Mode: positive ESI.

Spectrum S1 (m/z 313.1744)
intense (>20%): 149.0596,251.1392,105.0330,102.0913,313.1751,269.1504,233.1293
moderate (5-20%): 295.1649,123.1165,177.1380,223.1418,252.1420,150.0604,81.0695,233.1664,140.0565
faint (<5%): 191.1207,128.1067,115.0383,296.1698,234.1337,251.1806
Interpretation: Tentative formulas, best first: C15H25N2O5+, score 0.44. Elutes at 146 s.

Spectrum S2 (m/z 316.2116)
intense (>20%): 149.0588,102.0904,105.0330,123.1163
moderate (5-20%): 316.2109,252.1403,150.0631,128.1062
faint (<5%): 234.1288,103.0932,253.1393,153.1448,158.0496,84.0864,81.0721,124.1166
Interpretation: Ion C16H30NO5+, likely [M+H]+ of C16H29NO5; structure open. Estimated probability 0.87. Elutes at 148 s.
Peak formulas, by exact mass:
- 102.0904 = C5H12NO+
- 105.0330 = C7H5O+
- 123.1163 = C9H15+
- 128.1062 = C7H14NO+
- 149.0588 = C9H9O2+
- 316.2109 = C16H30NO5+ (precursor)
Possible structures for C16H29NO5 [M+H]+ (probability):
- COC(=O)CCC(=O)OCCN1C(C)(C)CC(O)CC1(C)C: 21%
- COC(=O)CCC(=O)OC1CC(C)(C)N(CCO)C(C)(C)C1 (in silico): 6%
- none of these: 73%

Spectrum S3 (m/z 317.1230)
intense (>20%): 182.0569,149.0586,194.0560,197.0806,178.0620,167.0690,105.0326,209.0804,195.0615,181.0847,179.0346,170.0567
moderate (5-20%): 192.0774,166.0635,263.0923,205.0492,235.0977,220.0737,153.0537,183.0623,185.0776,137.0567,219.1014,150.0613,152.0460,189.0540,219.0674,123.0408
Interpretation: Ion C14H21O8+, likely [M+H]+ of C14H20O8; structure open. This scan alone may not settle the call. Estimated probability 0.74. Elutes at 155 s.
Peak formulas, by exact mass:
- 105.0326 = C7H5O+
- 149.0586 = C9H9O2+
- 153.0537 = C8H9O3+
- 167.0690 = C9H11O3+
- 181.0847 = C10H13O3+
- 189.0540 = C11H9O3+
- 197.0806 = C10H13O4+
- 205.0492 = C11H9O4+
- 209.0804 = C11H13O4+
- 219.1014 = C13H15O3+
- 235.0977 = C13H15O4+
- 263.0923 = C14H15O5+

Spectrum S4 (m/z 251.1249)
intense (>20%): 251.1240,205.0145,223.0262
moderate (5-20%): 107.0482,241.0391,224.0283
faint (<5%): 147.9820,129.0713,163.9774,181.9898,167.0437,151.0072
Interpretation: Composition C12H20NaO4+; not identified further. Another ion of the same compound would help confirm this. Elutes at 161 s.

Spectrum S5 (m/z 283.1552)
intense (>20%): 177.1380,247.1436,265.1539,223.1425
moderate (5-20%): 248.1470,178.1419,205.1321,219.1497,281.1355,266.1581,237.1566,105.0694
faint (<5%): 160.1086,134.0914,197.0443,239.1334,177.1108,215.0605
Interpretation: Tentative composition C13H24NaO5+. This scan alone may not settle the call. Some main peaks are unassigned, so the spectrum may be mixed. Elutes at 166 s.

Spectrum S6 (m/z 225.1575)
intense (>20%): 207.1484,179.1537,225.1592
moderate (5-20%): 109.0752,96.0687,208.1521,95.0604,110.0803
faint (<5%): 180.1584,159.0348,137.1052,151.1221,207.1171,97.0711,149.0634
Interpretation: [M+H]+ of C12H20N2O2; best candidate, uncertain: 8-(1-methylimidazol-2-yl)octanoic acid, Cn1ccnc1CCCCCCCC(=O)O. Estimated probability 0.50. Elutes at 167 s.
Peak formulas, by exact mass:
- 95.0604 = C5H7N2+
- 109.0752 = C6H9N2+
- 179.1537 = C11H19N2+
- 207.1484 = C12H19N2O+
- 225.1592 = C12H21N2O2+ (precursor)
Possible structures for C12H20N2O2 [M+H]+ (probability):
- 8-(1-methylimidazol-2-yl)octanoic acid, Cn1ccnc1CCCCCCCC(=O)O: 50%
- none of these: 50%

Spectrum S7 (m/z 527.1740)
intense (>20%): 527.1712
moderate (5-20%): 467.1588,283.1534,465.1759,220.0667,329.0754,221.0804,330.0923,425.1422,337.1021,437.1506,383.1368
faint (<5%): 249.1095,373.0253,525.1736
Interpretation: Ion C22H32NaO13+, likely [M+Na]+ of C22H32O13; structure open. This scan alone may not settle the call. Estimated probability 0.92. Elutes at 170 s.
Peak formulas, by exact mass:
- 221.0804 = C12H13O4+
- 337.1021 = C20H17O5+
- 465.1759 = C21H30NaO10+
- 527.1712 = C22H32NaO13+ (precursor)
Possible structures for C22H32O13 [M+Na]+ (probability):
- COc1cc(CC(O)CO)ccc1OC1OC(COC(=O)CC(C)(O)CC(=O)O)C(O)C(O)C1O (in silico): 15%
- none of these: 85%

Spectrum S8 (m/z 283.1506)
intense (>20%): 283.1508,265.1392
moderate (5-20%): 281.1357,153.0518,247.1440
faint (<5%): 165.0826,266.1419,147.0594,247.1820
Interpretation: Tentative composition C13H24NaO5+. Estimated probability 0.71. Elutes at 171 s.
Peak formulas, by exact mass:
- 153.0518 = C6H10NaO3+
- 265.1392 = C13H22NaO4+
- 283.1508 = C13H24NaO5+ (precursor)

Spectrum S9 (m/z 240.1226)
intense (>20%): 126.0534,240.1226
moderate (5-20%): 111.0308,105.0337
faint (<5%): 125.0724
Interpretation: Ion C12H18NO4+, likely [M+H]+ of C12H17NO4; structure open. Estimated probability 0.74. Elutes at 172 s.
Peak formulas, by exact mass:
- 105.0337 = C7H5O+
- 126.0534 = C6H8NO2+
- 240.1226 = C12H18NO4+ (precursor)

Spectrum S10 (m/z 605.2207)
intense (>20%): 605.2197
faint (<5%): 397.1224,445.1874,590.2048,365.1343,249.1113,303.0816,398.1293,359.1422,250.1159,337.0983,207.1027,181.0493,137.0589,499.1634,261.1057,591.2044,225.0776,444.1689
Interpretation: [M+Na]+ of C28H38O13; a weak lead is Lyoniresinol 9'-glucoside, COc1cc(C2c3c(cc(OC)c(O)c3OC)CC(CO)C2COC2OC(CO)C(O)C(O)C2O)cc(OC)c1O or something close to it. This scan alone may not settle the call. Estimated probability 0.61. Elutes at 191 s.
Peak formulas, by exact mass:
- 137.0589 = C8H9O2+
- 181.0493 = C9H9O4+
- 207.1027 = C12H15O3+
- 261.1057 = C13H18NaO4+
- 337.0983 = C9H21O13+
- 359.1422 = C18H24NaO6+
- 365.1343 = C20H22NaO5+
- 397.1224 = C20H22NaO7+
- 499.1634 = C26H27O10+
- 591.2044 = C27H36NaO13+
- 605.2197 = C28H38NaO13+ (precursor)
Possible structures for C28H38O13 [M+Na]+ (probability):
- Lyoniresinol 9'-glucoside, COc1cc(C2c3c(cc(OC)c(O)c3OC)CC(CO)C2COC2OC(CO)C(O)C(O)C2O)cc(OC)c1O: 61%
- Lyoniresinol 9-glucoside, COc1cc(C2c3c(cc(OC)c(O)c3OC)CC(COC3OC(CO)C(O)C(O)C3O)C2CO)cc(OC)c1O: 10%
- none of these: 29%

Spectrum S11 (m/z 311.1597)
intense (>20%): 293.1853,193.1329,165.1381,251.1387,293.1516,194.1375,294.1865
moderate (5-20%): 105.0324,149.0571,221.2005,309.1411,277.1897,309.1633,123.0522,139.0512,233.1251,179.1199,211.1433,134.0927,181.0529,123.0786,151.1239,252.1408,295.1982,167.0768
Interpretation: Composition C15H23N2O5+; not identified further. This scan alone may not settle the call. Elutes at 195 s.

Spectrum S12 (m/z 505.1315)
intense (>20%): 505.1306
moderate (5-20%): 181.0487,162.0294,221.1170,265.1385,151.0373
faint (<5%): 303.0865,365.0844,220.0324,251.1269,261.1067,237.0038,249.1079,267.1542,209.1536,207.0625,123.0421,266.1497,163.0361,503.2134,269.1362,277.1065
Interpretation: [M+Na]+ of C22H26O12; a weak lead is 4-Hydroxy-2-methoxyphenol 1-O-(6-O-syringoyl)glucoside, COc1cc(O)ccc1OC1OC(COC(=O)c2cc(OC)c(O)c(OC)c2)C(O)C(O)C1O or something close to it. Class: Tannins. This scan alone may not settle the call. Estimated probability 0.51. Elutes at 199 s.
Peak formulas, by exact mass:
- 163.0361 = C7H8NaO3+
- 181.0487 = C9H9O4+
- 209.1536 = C13H21O2+
- 221.1170 = C13H17O3+
- 249.1079 = C12H18NaO4+
- 261.1067 = C13H18NaO4+
- 303.0865 = C16H15O6+
- 505.1306 = C22H26NaO12+ (precursor)
Possible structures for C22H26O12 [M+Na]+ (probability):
- COc1cc(OC2OC(COC(=O)c3cc(OC)c(O)c(OC)c3)C(O)C(O)C2O)ccc1O: 22%
- 4-Hydroxy-2-methoxyphenol 1-O-(6-O-syringoyl)glucoside, COc1cc(O)ccc1OC1OC(COC(=O)c2cc(OC)c(O)c(OC)c2)C(O)C(O)C1O: 20%
- none of these: 58%

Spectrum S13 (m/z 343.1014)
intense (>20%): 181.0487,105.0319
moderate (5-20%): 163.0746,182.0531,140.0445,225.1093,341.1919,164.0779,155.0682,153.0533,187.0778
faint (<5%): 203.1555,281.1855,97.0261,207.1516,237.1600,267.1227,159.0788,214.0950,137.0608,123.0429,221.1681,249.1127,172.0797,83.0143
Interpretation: [M+H-H2O]+ of C15H20O10; a weak lead is COc1cc(C(=O)OCC2OC(O)C(O)C(O)C2O)cc(OC)c1O or something close to it. Estimated probability 0.51. Elutes at 200 s.
Peak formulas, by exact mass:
- 97.0261 = C5H5O2+
- 105.0319 = C7H5O+
- 153.0533 = C8H9O3+
- 155.0682 = C8H11O3+
- 163.0746 = C10H11O2+
- 181.0487 = C9H9O4+
- 225.1093 = C12H17O4+
Possible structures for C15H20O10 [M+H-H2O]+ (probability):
- COc1cc(C(=O)OCC2OC(O)C(O)C(O)C2O)cc(OC)c1O: 42%
- Benzoic acid + 1O, 2MeO, O-Hex, COc1cc(C(=O)OC2OC(CO)C(O)C(O)C2O)cc(OC)c1O: 8%
- COc1cc(C(=O)OC2C(O)OC(CO)C(O)C2O)cc(OC)c1O: 3%
- COc1cc(C(=O)OC2C(O)C(O)OC(CO)C2O)cc(OC)c1O (in silico): 3%
- none of these: 44%

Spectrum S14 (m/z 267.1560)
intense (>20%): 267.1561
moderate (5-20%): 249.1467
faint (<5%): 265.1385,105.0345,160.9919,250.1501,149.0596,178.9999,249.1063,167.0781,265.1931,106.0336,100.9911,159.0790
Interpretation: [M+Na]+ of C13H24O4; a weak lead is Brassylic acid, O=C(O)CCCCCCCCCCCC(=O)O or something close to it. Estimated probability 0.52. Elutes at 205 s.
Peak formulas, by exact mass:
- 105.0345 = C7H5O+
- 249.1467 = C13H22NaO3+
- 267.1561 = C13H24NaO4+ (precursor)
Possible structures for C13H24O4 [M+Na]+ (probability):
- Brassylic acid, O=C(O)CCCCCCCCCCCC(=O)O: 39%
- 7-Megastigmene-3,5,6,9-tetraol, CC(O)C=CC1(O)C(C)(C)CC(O)CC1(C)O: 3%
- none of these: 58%

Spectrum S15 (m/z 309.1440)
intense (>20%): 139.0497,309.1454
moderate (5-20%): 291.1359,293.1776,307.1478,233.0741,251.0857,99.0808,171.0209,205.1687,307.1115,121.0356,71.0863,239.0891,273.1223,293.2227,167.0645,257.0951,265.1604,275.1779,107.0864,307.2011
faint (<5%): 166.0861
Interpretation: Ion C15H21N2O5+, likely [M+H]+ of C15H20N2O5; structure open. This scan alone may not settle the call. Estimated probability 0.80. Elutes at 207 s.
Peak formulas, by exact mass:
- 71.0863 = C5H11+
- 99.0808 = C6H11O+
- 107.0864 = C8H11+
- 139.0497 = C6H7N2O2+
- 166.0861 = C9H12NO2+
- 167.0645 = C4H11N2O5+
- 239.0891 = C12H15O5+
- 273.1223 = C15H17N2O3+
- 291.1359 = C15H19N2O4+
- 309.1454 = C15H21N2O5+ (precursor)

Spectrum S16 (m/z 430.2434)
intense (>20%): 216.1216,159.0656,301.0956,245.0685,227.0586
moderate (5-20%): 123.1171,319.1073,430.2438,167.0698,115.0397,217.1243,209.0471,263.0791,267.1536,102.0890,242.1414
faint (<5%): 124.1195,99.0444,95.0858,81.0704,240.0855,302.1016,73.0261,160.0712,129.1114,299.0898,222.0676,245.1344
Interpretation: [M+H]+ of C21H35NO8; a weak lead is COC(=O)CCC(=O)OCCN1C(C)(C)CC(OC(=O)CCC(=O)OC)CC1(C)C or something close to it. Estimated probability 0.51. Elutes at 207 s.
Peak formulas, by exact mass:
- 99.0444 = C5H7O2+
- 102.0890 = C5H12NO+
- 115.0397 = C5H7O3+
- 123.1171 = C9H15+
- 159.0656 = C7H11O4+
- 167.0698 = C9H11O3+
- 216.1216 = C10H18NO4+
- 430.2438 = C21H36NO8+ (precursor)
Possible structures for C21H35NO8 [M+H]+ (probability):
- COC(=O)CCC(=O)OCCN1C(C)(C)CC(OC(=O)CCC(=O)OC)CC1(C)C: 34%
- CC1(C)CC(OC(=O)CCCC(=O)O)CC(C)(C)N1CCOC(=O)CCCC(=O)O (in silico): 7%
- none of these: 59%

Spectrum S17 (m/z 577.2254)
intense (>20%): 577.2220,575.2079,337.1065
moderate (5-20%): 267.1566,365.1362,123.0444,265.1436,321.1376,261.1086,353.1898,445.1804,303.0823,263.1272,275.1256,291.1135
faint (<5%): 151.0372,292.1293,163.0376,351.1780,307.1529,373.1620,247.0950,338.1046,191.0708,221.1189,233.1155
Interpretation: Mass differences fit C5H8O4 to 445.1804. Tentative formulas, best first: C36H33O7+, score 0.19. Elutes at 210 s.

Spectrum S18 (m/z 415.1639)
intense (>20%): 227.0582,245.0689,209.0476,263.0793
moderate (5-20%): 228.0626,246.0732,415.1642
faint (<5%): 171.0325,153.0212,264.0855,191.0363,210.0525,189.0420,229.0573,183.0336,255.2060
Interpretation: Reads as calcium adduct ion (CaC18H31O8+). This scan alone may not settle the call. Estimated probability 0.67. Elutes at 214 s.

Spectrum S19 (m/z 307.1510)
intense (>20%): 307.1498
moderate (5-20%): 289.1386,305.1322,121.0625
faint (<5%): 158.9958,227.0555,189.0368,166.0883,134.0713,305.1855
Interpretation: Tentative composition C15H24NaO5+. This scan alone may not settle the call. Elutes at 215 s.

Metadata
Organism or sample type: Homo sapiens
Instrument: maXis
Method: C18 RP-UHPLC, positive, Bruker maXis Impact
Treatment: before probiotic supplement
Material: rectal swab
Clinical group: pregnant
Project: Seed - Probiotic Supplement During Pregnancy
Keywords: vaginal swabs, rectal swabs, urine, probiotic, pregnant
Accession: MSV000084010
